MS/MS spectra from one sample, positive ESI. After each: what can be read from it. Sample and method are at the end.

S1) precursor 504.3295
large [> 20 %]: 55.054 [C4H7+]; 57.033 [C3H5O+]; 67.053 [C5H7+]; 69.069 [C5H9+]; 81.068; 83.084 [C6H11+]; 91.053 [C7H7+]; 93.068 [C7H9+]; 95.084 [C7H11+]; 105.068 [C8H9+]; 107.086 [C8H11+]; 109.101 [C8H13+]; 119.085 [C9H11+]; 121.099 [C9H13+]; 133.099 [C10H13+]; 145.099; 155.080; 157.099 [C12H13+]
Annotation: Tentative composition C29H46NO6+. (p = 0.79). Observed at 104 s.

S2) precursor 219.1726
large [> 20 %]: 51.022 [C4H3+]; 55.051; 77.037 [C6H5+]; 79.049; 91.054 [C7H7+]; 115.052; 117.069 [C9H9+]
medium [5–20 %]: 63.023 [C5H3+]; 64.025; 65.036; 74.015; 92.055; 127.050; 128.059; 128.073; 129.068; 141.067; 189.063
Annotation: Likely formula C15H22O ([M+H]+, ion C15H23O+). This scan alone may not settle the call. (p = 0.75). Observed at 105 s.

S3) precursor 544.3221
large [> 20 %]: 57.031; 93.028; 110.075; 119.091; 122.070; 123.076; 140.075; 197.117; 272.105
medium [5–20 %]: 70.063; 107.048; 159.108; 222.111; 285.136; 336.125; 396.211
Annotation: Tentative composition C29H47NNaO7+. Another ion of the same compound would help confirm this. Observed at 105 s.

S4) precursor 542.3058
large [> 20 %]: 77.039 [C6H5+]; 78.028; 98.973; 107.050 [C7H7O+]; 107.063; 132.079; 133.028 [C8H5O2+]; 133.082; 153.035; 164.993; 229.036; 243.087 [C11H15O6+]; 269.073; 315.113; 317.137; 360.112; 363.133; 371.202
Annotation: Likely formula C29H45NO7 ([M+Na]+, ion C29H45NNaO7+). Another ion of the same compound would help confirm this. (p = 0.88). Observed at 107 s.

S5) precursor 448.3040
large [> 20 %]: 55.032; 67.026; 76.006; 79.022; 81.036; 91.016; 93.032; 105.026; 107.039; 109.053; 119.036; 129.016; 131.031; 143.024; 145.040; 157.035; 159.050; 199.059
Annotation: Ion formula C26H42NO5+; adduct and structure open. This scan alone may not settle the call. Some main peaks are unassigned, so the spectrum may be mixed. Observed at 111 s.

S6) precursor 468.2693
large [> 20 %]: 55.015 [CH4NaO+]; 55.054 [C4H7+]; 57.068; 69.068 [C5H9+]; 70.993; 81.043; 105.066; 107.045 [C5H8NaO+]; 129.066; 140.050 [C10H6N+]; 144.085; 181.058; 204.078; 211.142; 212.069
medium [5–20 %]: 102.988; 221.126; 325.171
Annotation: Tentative composition C26H39NNaO5+. Another ion of the same compound would help confirm this. (p = 0.77). Observed at 112 s.

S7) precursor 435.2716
large [> 20 %]: 55.017 [C3H3O+]; 55.053 [C4H7+]; 57.034 [C3H5O+]; 67.053 [C5H7+]; 79.053 [C6H7+]; 81.070 [C6H9+]; 91.053 [C7H7+]; 93.068 [C7H9+]; 95.084 [C7H11+]; 105.069 [C8H9+]; 107.084 [C8H11+]; 117.068; 119.087 [C9H11+]; 131.085 [C10H11+]; 133.098; 143.082; 145.097; 173.133 [C13H17+]
Annotation: Tentative composition C25H39O6+. (p = 0.81). Observed at 114 s.

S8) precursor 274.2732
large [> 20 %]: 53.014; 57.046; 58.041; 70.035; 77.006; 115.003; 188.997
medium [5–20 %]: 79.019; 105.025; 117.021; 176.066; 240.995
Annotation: Tentative composition C16H36NO2+. This scan alone may not settle the call. Some main peaks are unassigned, so the spectrum may be mixed. Observed at 114 s.

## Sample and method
Species: Antarctic bacteria
Acquired on: Agilent QTOF
Medium: CGA
Study: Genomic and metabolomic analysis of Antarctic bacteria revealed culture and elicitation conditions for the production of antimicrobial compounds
